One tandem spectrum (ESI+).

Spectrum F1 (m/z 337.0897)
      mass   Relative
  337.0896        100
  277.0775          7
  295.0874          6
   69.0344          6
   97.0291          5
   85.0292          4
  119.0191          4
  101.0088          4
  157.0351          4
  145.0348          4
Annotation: By mass alone: 97.0291 C5H5O2+, 85.0292 C4H5O2+. No formula scored well. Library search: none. Energy setting: 27.5.
